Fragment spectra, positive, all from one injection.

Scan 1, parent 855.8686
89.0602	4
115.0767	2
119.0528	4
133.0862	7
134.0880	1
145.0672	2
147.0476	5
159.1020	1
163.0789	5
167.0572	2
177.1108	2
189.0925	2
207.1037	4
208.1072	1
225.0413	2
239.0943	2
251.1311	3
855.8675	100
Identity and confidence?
Low-mass fragments fit 159.1020 C8H15O3+, 89.0602 C4H9O2+. Often a marker: 89.0602 (polyethylene glycol unit); isomers are possible. RT 9.9 min.

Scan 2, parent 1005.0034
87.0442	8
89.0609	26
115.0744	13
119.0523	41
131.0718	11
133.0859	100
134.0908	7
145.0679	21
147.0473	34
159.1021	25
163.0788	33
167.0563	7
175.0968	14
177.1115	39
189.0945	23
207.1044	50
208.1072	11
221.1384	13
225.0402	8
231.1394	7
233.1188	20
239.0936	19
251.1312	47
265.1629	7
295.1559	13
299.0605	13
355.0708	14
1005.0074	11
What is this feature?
Low-mass fragments fit 159.1021 C8H15O3+, 87.0442 C4H7O2+. RT 9.8 min.

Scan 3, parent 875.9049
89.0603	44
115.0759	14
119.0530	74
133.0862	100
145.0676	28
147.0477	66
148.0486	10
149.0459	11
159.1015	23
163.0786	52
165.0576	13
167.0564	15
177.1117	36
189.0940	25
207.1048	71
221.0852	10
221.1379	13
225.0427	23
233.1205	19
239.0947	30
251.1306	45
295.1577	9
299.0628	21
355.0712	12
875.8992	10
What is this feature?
Low-mass fragments fit 115.0759 C6H11O2+, 89.0603 C4H9O2+. Often a marker: 89.0603 (polyethylene glycol unit); isomers are possible. RT 9.9 min.

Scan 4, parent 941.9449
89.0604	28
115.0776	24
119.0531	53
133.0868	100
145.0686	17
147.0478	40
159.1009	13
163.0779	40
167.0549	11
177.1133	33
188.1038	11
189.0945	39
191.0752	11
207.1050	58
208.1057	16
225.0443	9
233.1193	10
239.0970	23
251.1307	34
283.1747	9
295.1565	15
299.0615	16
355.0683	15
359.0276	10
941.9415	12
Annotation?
Low-mass fragments fit 89.0604 C4H9O2+. Often a marker: 89.0604 (polyethylene glycol unit); isomers are possible. RT 9.9 min.

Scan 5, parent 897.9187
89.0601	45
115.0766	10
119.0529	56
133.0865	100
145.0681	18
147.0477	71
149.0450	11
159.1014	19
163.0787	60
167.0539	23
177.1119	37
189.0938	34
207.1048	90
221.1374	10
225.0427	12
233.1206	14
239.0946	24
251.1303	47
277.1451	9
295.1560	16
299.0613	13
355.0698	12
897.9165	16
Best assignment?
Low-mass fragments fit 89.0601 C4H9O2+. Often a marker: 89.0601 (polyethylene glycol unit); isomers are possible. RT 9.9 min.

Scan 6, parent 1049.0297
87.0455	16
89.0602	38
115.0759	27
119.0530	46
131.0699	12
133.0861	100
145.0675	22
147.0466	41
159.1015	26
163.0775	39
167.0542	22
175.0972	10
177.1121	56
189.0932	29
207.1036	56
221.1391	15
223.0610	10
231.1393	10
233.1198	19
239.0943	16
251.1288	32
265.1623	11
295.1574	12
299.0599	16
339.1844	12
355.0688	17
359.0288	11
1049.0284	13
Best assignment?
Low-mass fragments fit 115.0759 C6H11O2+, 89.0602 C4H9O2+. Often a marker: 89.0602 (polyethylene glycol unit); isomers are possible. RT 9.8 min.

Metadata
Source: Homo sapiens
Instrument: maXis
Material: face skin swab
Treatment: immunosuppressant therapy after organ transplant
Side: Right
Clinical group: transplant recipients, chronic illness
Extract: methanol 100%
Time: clinic visit
Method: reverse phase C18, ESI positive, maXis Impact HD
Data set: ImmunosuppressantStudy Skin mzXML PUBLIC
